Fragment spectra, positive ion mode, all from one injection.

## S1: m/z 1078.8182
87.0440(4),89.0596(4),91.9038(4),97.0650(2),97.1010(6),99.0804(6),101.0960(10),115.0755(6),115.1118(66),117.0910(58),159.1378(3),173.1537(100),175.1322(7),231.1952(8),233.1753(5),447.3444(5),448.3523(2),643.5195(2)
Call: Small ions: 173.1537 C10H21O2+, 117.0910 C6H13O2+, 115.1118 C7H15O+, 115.0755 C6H11O2+, 101.0960 C6H13O+, 99.0804 C6H11O+, 97.1010 C7H13+. RT 500 s.

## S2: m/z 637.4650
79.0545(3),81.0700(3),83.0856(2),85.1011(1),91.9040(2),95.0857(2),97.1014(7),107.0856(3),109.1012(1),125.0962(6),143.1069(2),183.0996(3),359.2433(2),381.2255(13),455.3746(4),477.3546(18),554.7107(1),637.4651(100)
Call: Tentative composition C35H66NaO8+. RT 495 s.

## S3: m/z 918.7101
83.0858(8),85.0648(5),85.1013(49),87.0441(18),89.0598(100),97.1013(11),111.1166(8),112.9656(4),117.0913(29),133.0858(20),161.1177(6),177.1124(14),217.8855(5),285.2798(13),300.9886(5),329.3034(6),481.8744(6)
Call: Small ions: 133.0858 C6H13O3+, 117.0913 C6H13O2+, 111.1166 C8H15+, 97.1013 C7H13+, 89.0598 C4H9O2+, 87.0441 C4H7O2+, 85.1013 C6H13+, 83.0858 C6H11+. Commonly read as 133.0858 (polyethylene glycol unit), 89.0598 (polyethylene glycol unit), though other structures fit. RT 485 s.

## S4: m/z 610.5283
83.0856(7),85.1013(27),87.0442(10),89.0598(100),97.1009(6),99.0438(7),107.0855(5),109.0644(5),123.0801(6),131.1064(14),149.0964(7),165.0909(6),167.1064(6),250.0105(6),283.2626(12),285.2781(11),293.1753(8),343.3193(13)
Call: Tentative composition C33H72NO8+. RT 508 s.
Possible structures for C33H68O8 [M+NH4]+ (probability): CCCCCCCCCCCCCCOCC(C)OCC(C)OCC(C)OCC(C)OCC(C)OCCOCCO (11%); CCCCCCCCCCCCCCOCCOCCOC(C)COC(C)COC(C)COC(C)COC(C)CO (in silico) (3%); none of these (86%)

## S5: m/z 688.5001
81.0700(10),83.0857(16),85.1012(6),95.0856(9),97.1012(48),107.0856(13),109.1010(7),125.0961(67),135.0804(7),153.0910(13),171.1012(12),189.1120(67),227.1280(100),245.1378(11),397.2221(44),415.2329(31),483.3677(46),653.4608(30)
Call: Tentative composition C37H70NO10+. RT 487 s.

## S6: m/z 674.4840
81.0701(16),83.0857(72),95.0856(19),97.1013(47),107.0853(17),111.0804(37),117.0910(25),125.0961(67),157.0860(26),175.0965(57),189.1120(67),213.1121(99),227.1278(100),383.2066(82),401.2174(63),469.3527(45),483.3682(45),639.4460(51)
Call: Tentative composition C36H68NO10+. RT 480 s.

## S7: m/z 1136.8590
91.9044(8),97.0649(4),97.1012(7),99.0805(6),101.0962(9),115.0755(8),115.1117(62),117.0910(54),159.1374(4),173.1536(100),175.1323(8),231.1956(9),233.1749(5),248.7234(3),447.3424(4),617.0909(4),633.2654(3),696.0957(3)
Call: Small ions: 173.1536 C10H21O2+, 117.0910 C6H13O2+, 115.1117 C7H15O+, 115.0755 C6H11O2+, 101.0962 C6H13O+, 99.0805 C6H11O+, 97.1012 C7H13+. RT 510 s.

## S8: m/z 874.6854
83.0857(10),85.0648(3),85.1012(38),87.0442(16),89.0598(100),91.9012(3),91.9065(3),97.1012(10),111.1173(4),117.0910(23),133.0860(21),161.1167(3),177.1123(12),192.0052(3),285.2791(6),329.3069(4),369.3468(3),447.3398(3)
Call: Likely formula C45H92O14 ([M+NH4]+, ion C45H96NO14+). Class: Organooxygen compounds. RT 488 s.
Possible structures for C45H92O14 [M+NH4]+ (probability): CCCCCCCCCCCCCCOCCOCCOCCOCC(C)OCC(C)OCC(C)OCC(C)OCC(C)OCCOCCOCCOCCOCCO (in silico) (9%); CCCCCCCCCCCCCCOCCOCCOCC(C)OCC(C)OCC(C)OCC(C)OCC(C)OCCOCCOCCOCCOCCOCCO (in silico) (3%); none of these (88%)

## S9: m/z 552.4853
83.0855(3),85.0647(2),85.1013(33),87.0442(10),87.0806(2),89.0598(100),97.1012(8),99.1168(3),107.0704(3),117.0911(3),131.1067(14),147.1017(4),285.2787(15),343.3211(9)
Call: Main product ions: 285.2787 C18H37O2+, 131.1067 C7H15O2+, 85.1013 C6H13+. Likely formula C30H62O7 ([M+NH4]+, ion C30H66NO7+). Class: Organooxygen compounds. RT 497 s.
Possible structures for C30H62O7 [M+NH4]+ (probability): CCCCCCCCCCCCCCOCC(C)OCC(C)OCC(C)OCC(C)OCCOCCO (7%); CCCCCCCCCCCCCCOCCOCCOCC(C)OCC(C)OCC(C)OCC(C)O (in silico) (4%); none of these (89%)

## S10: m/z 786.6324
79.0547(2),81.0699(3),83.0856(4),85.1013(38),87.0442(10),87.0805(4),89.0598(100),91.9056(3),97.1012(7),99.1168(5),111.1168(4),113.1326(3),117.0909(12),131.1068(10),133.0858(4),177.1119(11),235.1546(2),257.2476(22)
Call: Fragments: 257.2476 C16H33O2+, 131.1068 C7H15O2+, 117.0909 C6H13O2+, 97.1012 C7H13+, 87.0442 C4H7O2+, 85.1013 C6H13+. Tentatively CCCCCCCCCCCCCCOCC(C)OCC(C)OCC(C)OCC(C)OCC(C)OCCOCCOCCOCCOCCOCCO or a related isomer (C41H84O12, [M+NH4]+). Class: Organooxygen compounds. RT 489 s.
Possible structures for C41H84O12 [M+NH4]+ (probability): CCCCCCCCCCCCCCOCC(C)OCC(C)OCC(C)OCC(C)OCC(C)OCCOCCOCCOCCOCCOCCO (12%); none of these (88%)

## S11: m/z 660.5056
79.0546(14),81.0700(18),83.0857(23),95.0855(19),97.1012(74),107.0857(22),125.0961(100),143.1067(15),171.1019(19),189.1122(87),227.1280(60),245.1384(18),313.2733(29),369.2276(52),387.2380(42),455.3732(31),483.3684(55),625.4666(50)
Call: Tentative composition C36H70NO9+. RT 491 s.

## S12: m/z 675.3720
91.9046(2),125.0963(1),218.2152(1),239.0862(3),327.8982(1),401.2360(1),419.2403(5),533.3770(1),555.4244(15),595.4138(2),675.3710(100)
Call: Precursor loses SO3 to 595.4138. Small ions: 125.0963 C8H13O+. RT 502 s.

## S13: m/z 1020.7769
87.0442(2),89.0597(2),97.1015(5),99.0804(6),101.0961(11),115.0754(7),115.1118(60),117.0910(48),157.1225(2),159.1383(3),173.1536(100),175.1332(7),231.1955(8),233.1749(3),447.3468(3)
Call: Tentative composition C52H110NO17+. RT 489 s.
Possible structures for C52H106O17 [M+NH4]+ (probability): CCCCOCC(C)OCC(C)OCC(C)OCC(C)OCC(C)OCC(C)OCC(C)OCC(C)OCC(C)OCC(C)OCC(C)OCC(C)OCC(C)OCC(C)OCC(C)OCC(C)O (48%); none of these (52%)

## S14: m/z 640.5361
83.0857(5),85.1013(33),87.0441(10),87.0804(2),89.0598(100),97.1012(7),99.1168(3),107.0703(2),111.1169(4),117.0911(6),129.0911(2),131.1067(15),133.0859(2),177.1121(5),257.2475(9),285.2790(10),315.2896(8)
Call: Assigned ions: 285.2790 C18H37O2+, 131.1067 C7H15O2+, 85.1013 C6H13+. Likely formula C34H70O9 ([M+NH4]+, ion C34H74NO9+). Class: Organooxygen compounds. RT 488 s.
Possible structures for C34H70O9 [M+NH4]+ (probability): CCCCCCCCCCCCOCC(C)OCC(C)OCC(C)OCC(C)OCC(C)OCC(C)OCCOCCO (10%); none of these (90%)

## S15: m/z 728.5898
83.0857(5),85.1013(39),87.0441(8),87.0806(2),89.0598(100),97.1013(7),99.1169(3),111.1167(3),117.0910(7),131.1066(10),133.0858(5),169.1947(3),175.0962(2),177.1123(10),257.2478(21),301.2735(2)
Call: Tentatively CCCCCCCCCCCCOCC(C)OCC(C)OCC(C)OCC(C)OCC(C)OCC(C)OCCOCCOCCOCCO or a related isomer (C38H78O11, [M+NH4]+). Class: Organooxygen compounds. RT 479 s.

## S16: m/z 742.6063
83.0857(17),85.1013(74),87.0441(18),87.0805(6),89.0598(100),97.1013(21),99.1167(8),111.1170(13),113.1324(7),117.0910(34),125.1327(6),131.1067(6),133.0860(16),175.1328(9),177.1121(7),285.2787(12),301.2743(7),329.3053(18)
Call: Likely formula C39H80O11 ([M+NH4]+, ion C39H84NO11+). Class: Organooxygen compounds. RT 495 s.

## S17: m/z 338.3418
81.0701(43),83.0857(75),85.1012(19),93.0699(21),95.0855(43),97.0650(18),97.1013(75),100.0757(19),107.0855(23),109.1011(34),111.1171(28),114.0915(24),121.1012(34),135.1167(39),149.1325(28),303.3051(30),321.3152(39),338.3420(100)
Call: Assigned ions: 97.1013 C7H13+, 83.0857 C6H11+, 81.0701 C6H9+. Likely formula C22H43NO ([M+H]+, ion C22H44NO+). Class: Fatty Acyls. RT 498 s.

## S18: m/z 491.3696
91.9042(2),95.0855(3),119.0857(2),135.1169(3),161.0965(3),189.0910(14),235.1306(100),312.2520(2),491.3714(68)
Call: Tentative composition C28H52NaO5+. A better scan would help confirm this. RT 494 s.

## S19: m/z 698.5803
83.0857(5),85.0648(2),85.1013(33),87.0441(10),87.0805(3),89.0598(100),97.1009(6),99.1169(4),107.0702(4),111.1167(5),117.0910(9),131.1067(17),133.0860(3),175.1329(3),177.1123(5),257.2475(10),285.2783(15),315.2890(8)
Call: Likely formula C37H76O10 ([M+NH4]+, ion C37H80NO10+). Class: Organooxygen compounds. RT 497 s.
Possible structures for C37H76O10 [M+NH4]+ (probability): CCCCCCCCCCCCCCOCC(C)OCC(C)OCC(C)OCC(C)OCC(C)OCCOCCOCCOCCO (10%); none of these (90%)

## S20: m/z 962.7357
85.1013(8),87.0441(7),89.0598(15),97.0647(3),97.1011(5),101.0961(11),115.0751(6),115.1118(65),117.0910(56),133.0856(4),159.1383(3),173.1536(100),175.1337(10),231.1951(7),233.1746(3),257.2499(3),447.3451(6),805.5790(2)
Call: Main product ions: 175.1337 C9H19O3+, 173.1536 C10H21O2+, 117.0910 C6H13O2+, 115.1118 C7H15O+, 101.0961 C6H13O+, 89.0598 C4H9O2+. Tentative composition C49H104NO16+. RT 476 s.
Possible structures for C49H100O16 [M+NH4]+ (probability): CCCCOCC(C)OCC(C)OCC(C)OCC(C)OCC(C)OCC(C)OCC(C)OCC(C)OCC(C)OCC(C)OCC(C)OCC(C)OCC(C)OCC(C)OCC(C)O (in silico) (13%); none of these (87%)

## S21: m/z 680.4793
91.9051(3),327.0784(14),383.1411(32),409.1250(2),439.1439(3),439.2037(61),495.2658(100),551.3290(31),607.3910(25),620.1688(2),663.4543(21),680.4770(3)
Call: Peaks explained: 495.2658 C30H40O4P+, 439.2037 C26H32O4P+, 383.1411 C22H24O4P+. Likely Tris(2,4-di-tert-butylphenyl)phosphate, CC(C)(C)c1ccc(OP(=O)(Oc2ccc(C(C)(C)C)cc2C(C)(C)C)Oc2ccc(C(C)(C)C)cc2C(C)(C)C)c(C(C)(C)C)c1 (C42H63O4P, [M+NH4]+). Class: Organic phosphoric acids and derivatives. RT 516 s.
Possible structures for C42H63O4P [M+NH4]+ (probability): Tris(2,4-di-tert-butylphenyl)phosphate, CC(C)(C)c1ccc(OP(=O)(Oc2ccc(C(C)(C)C)cc2C(C)(C)C)Oc2ccc(C(C)(C)C)cc2C(C)(C)C)c(C(C)(C)C)c1 (84%); none of these (16%)

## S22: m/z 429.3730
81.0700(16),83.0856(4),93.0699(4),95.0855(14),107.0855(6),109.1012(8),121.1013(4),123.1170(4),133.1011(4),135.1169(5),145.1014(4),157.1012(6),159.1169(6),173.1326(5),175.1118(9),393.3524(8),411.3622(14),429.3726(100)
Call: Fragment formulas: 95.0855 C7H11+, 81.0700 C6H9+. Tentatively CCC(CCC(C)C1CCC2C3C(=O)C=C4CC(O)CCC4(C)C3CCC12C)C(C)C or a related isomer (C29H48O2, [M+H]+). Class: Steroids and steroid derivatives. RT 508 s.
Possible structures for C29H48O2 [M+H]+ (probability): CCC(CCC(C)C1CCC2C3C(=O)C=C4CC(O)CCC4(C)C3CCC12C)C(C)C (24%); 6alpha-hydroxystigmast-4-en-3-one, CCC(CCC(C)C1CCC2C3CC(O)C4=CC(=O)CCC4(C)C3CCC12C)C(C)C (10%); CCC(CCC(C)C1CCC2C3C(C=O)=C4CC(O)CCC4(C)C3CCC12C)C(C)C (5%); none of these (61%)

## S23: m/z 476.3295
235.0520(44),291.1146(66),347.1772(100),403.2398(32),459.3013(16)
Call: Fragments: 403.2398 C24H36O3P+, 347.1772 C20H28O3P+, 291.1146 C16H20O3P+, 235.0520 C12H12O3P+. [M+NH4]+ of C28H43O3P; best candidate, uncertain: bis(2,4-ditert-butylphenyl) hydrogen phosphite, CC(C)(C)c1ccc(OP(O)Oc2ccc(C(C)(C)C)cc2C(C)(C)C)c(C(C)(C)C)c1. Class: Benzene and substituted derivatives. RT 503 s.
Possible structures for C28H43O3P [M+NH4]+ (probability): bis(2,4-ditert-butylphenyl) hydrogen phosphite, CC(C)(C)c1ccc(OP(O)Oc2ccc(C(C)(C)C)cc2C(C)(C)C)c(C(C)(C)C)c1 (57%); none of these (43%)

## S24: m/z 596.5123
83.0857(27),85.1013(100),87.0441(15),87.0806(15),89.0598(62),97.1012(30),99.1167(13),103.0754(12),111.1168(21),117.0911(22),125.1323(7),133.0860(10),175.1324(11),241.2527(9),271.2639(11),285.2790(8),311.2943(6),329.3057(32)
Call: Tentatively CCCCCCCCCCCCCCCOCC(C)OCC(C)OCC(C)OCCOCCOCCOCCO or a related isomer (C32H66O8, [M+NH4]+). Class: Organooxygen compounds. RT 492 s.

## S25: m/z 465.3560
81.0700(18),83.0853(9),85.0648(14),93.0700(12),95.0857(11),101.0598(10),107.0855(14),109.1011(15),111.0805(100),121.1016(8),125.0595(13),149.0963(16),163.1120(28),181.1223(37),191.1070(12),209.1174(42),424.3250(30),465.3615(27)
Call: Tentative composition C28H49O5+. A better scan would help confirm this. RT 484 s.

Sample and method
Species named by the depositors: Homo sapiens
Instrument: Q Exactive
Study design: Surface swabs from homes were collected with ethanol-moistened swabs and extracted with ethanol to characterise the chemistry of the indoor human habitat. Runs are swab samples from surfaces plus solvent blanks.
Setting: house
Extract: ethanol
Material: surface swab
Data set: Homechem LCMS data
Tags: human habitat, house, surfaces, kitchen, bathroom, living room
